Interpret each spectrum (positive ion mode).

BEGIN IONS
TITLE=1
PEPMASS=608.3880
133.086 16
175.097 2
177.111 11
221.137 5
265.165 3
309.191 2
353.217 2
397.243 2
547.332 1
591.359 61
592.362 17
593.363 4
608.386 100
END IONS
[M+NH4]+ of C26H54O14, probably HO-PEG13-OH, OCCOCCOCCOCCOCCOCCOCCOCCOCCOCCOCCOCCOCCO. Confidence 0.75. RT 221 s.
Assigned peaks: 265.165 C12H25O6+ (piece *CCOCCOCCOCCOCCOCCO) | 591.359 C26H55O14+ (loss of NH3) | 608.386 precursor
Possible structures for C26H54O14 [M+NH4]+ (probability): HO-PEG13-OH, OCCOCCOCCOCCOCCOCCOCCOCCOCCOCCOCCOCCOCCO 75% | none of these 25%

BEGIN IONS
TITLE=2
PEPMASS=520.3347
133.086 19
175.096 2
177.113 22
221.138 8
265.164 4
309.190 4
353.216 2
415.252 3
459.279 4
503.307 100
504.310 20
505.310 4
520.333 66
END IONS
[M+NH4]+ of C22H46O12, probably undecaethylene glycol, OCCOCCOCCOCCOCCOCCOCCOCCOCCOCCOCCO. Likely class: Organooxygen compounds. Confidence 0.85. RT 212 s.
Assigned peaks: 503.307 C22H47O12+ (loss of NH3) | 520.333 precursor
Possible structures for C22H46O12 [M+NH4]+ (probability): undecaethylene glycol, OCCOCCOCCOCCOCCOCCOCCOCCOCCOCCOCCO 85% | none of these 15%

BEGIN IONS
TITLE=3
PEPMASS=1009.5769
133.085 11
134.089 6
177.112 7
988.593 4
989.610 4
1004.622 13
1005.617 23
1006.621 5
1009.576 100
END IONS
Tentative composition C44H90NaO23+. Another ion of the same compound would help confirm this. RT 244 s.

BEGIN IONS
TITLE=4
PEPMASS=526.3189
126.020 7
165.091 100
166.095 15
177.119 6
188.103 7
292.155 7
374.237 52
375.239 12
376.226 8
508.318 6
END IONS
Ion C28H48NO6S+, likely [M+H]+ of C28H47NO6S; structure open. Likely class: Prenol lipids. Confidence 0.86. RT 397 s.
Assigned peaks: 165.091 C10H13O2+ | 374.237 C19H36NO4S+ (loss of C9H12O2) | 376.226 C25H30NO2+ (loss of C3H18O4S)
Possible structures for C28H47NO6S [M+H]+ (probability): Cc1c(C)c2c(c(C)c1O)CCC(C)(CCCC(C)CCCC(C)CCC(=O)NCCS(=O)(=O)O)O2 (in silico) 17% | none of these 83%

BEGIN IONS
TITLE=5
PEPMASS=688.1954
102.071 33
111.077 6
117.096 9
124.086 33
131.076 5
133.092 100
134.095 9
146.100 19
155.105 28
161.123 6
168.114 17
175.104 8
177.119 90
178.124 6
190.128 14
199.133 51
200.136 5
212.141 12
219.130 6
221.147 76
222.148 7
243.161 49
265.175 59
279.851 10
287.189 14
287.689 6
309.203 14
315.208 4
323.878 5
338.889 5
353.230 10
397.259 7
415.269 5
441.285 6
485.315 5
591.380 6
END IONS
Formula candidates: C33H33F3N3O8S+, score 0.29. RT 277 s.

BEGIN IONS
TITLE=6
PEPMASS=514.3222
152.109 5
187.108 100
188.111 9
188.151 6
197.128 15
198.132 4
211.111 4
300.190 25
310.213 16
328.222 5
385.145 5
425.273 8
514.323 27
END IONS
Ion C24H44N5O7+, likely [M+H]+ of C24H43N5O7; structure open. Confidence 0.77. RT 216 s.
Assigned peaks: 187.108 C8H15N2O3+ | 188.151 C7H18N5O+ | 197.128 C10H17N2O2+ | 310.213 C16H28N3O3+ | 328.222 C16H30N3O4+ (loss of C8H14N2O3) | 425.273 C21H37N4O5+ (loss of C3H7NO2) | 514.323 precursor

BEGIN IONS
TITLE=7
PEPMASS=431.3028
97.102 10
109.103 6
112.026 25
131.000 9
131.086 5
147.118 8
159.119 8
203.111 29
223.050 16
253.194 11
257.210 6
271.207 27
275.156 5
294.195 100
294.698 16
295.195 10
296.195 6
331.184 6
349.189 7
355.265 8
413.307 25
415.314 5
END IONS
By mass alone: 147.118 C11H15+, 131.086 C10H11+, 97.102 C7H13+. RT 398 s.

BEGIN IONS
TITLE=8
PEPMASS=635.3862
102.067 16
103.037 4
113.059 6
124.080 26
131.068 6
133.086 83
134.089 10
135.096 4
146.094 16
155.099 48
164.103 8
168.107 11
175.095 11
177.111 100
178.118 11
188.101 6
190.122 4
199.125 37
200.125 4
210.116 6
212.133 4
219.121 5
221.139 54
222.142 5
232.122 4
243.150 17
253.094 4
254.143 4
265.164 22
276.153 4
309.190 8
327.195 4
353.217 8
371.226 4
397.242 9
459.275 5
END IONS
[M+H]+ of C28H58O15, probably HO-PEG14-OH, OCCOCCOCCOCCOCCOCCOCCOCCOCCOCCOCCOCCOCCOCCO. Likely class: Organooxygen compounds. Confidence 0.74. RT 268 s.
Assigned peaks: 113.059 C6H9O2+ | 175.095 C8H15O4+ | 219.121 C10H19O5+ | 253.094 C9H17O8+ | 265.164 C12H25O6+ (piece *CCOCCOCCOCCOCCOCCO) | 309.190 C14H29O7+ (piece *CCOCCOCCOCCOCCOCCOCCO) | 353.217 C16H33O8+ (piece *CCOCCOCCOCCOCCOCCOCCOCCO) | 397.242 C18H37O9+ (piece *CCOCCOCCOCCOCCOCCOCCOCCOCCO)
Possible structures for C28H58O15 [M+H]+ (probability): HO-PEG14-OH, OCCOCCOCCOCCOCCOCCOCCOCCOCCOCCOCCOCCOCCOCCO 74% | none of these 26%

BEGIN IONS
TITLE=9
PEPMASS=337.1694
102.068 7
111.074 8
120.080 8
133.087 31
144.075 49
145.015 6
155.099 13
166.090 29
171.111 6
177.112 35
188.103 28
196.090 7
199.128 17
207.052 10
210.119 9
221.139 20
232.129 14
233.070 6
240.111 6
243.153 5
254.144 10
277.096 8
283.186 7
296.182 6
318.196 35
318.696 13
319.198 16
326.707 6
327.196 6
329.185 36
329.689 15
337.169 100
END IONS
By mass alone: 144.075 C5H10N3O2+, 120.080 C8H10N+. Possible markers: 120.080 (phenylalanine immonium). RT 224 s.

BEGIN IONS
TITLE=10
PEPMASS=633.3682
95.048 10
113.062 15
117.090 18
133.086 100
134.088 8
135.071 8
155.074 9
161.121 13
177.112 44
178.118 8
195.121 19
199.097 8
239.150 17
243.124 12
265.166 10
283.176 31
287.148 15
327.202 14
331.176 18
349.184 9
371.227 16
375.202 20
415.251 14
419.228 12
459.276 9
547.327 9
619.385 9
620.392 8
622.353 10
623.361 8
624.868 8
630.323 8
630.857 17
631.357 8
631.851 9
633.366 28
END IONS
Ion C28H57O15+, likely [M+H]+ of C28H56O15; structure open. A better scan would help confirm this. Confidence 0.71. RT 242 s.
Assigned peaks: 95.048 C6H7O+ | 117.090 C6H13O2+ | 195.121 C8H19O5+ | 199.097 C10H15O4+ | 239.150 C10H23O6+ | 243.124 C12H19O5+ | 265.166 C12H25O6+ | 283.176 C12H27O7+ | 287.148 C14H23O6+ | 327.202 C14H31O8+ | 331.176 C16H27O7+ | 371.227 C16H35O9+ | 415.251 C18H39O10+ | 459.276 C20H43O11+ (loss of C8H14O4) | 633.366 precursor
Possible structures for C28H56O15 [M+H]+ (probability): COC(=O)CCOCCOCCOCCOCCOCCOCCOCCOCCOCCOCCOCCOCCO 25% | CC(=O)OCCOCCOCCOCCOCCOCCOCCOCCOCCOCCOCCOCCOCCO 5% | none of these 70%

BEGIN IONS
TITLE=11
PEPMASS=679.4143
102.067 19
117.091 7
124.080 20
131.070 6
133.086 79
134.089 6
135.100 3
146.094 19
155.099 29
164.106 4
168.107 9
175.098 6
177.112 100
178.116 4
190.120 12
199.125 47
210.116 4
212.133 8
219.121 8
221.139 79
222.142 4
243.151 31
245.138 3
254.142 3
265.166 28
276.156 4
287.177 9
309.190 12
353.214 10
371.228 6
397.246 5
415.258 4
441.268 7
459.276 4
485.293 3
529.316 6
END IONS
Tentatively HO-PEG15-OH, OCCOCCOCCOCCOCCOCCOCCOCCOCCOCCOCCOCCOCCOCCOCCO (C30H62O16, [M+H]+). Likely class: Organooxygen compounds. Confidence 0.59. RT 269 s.
Assigned peaks: 117.091 C6H13O2+ | 131.070 C6H11O3+ | 219.121 C10H19O5+ | 265.166 C12H25O6+ | 309.190 C14H29O7+ | 353.214 C16H33O8+ | 371.228 C16H35O9+ | 397.246 C18H37O9+ | 441.268 C20H41O10+
Possible structures for C30H62O16 [M+H]+ (probability): HO-PEG15-OH, OCCOCCOCCOCCOCCOCCOCCOCCOCCOCCOCCOCCOCCOCCOCCO 59% | none of these 41%

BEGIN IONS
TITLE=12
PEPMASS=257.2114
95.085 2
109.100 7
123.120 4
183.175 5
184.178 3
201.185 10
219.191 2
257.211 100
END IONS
Likely the lipid MG 12:0 (C15H30O4, [M+H-H2O]+). Confidence 0.72. RT 398 s.
Assigned peaks: 95.085 C7H11+ (loss of C8H18O3) | 109.100 C8H13+ (loss of C7H16O3) | 183.175 C12H23O+ (loss of C3H6O2) | 201.185 C12H25O2+ (loss of C3H4O) | 257.211 precursor

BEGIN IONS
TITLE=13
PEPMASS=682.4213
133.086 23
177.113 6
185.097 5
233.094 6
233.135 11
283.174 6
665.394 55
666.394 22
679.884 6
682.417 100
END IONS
Tentative composition C29H64NO16+. Confidence 0.76. RT 218 s.
Assigned peaks: 185.097 C13H13O+ | 283.174 C12H27O7+ | 665.394 C29H61O16+ (loss of NH3) | 682.417 precursor

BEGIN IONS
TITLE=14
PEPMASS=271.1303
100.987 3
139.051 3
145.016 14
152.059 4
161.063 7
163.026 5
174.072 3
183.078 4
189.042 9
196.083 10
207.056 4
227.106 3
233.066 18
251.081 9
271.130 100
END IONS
Probably not a sample metabolite as such: calcium adduct ion, CaC9H24N2O3Na+. Confidence 0.55. RT 213 s.

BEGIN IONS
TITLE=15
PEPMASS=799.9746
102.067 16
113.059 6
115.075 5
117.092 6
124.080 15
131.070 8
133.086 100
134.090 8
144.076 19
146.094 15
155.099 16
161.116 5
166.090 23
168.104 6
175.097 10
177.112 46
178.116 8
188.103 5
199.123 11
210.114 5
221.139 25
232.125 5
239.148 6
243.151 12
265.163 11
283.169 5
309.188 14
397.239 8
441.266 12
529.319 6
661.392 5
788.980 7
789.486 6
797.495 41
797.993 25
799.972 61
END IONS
By mass alone: 144.076 C5H10N3O2+, 117.092 C6H13O2+. RT 261 s.

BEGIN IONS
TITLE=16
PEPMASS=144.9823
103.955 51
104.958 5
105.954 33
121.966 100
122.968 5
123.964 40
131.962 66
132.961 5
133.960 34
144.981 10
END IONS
Likely inorganic or metal-containing ion. Confidence 0.80. RT 432 s.

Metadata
Sample origin: Homo sapiens
MS platform: maXis
Study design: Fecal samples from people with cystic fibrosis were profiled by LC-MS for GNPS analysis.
Sample: material: feces; clinical group: cystic fibrosis
Dataset: CF Fecal study
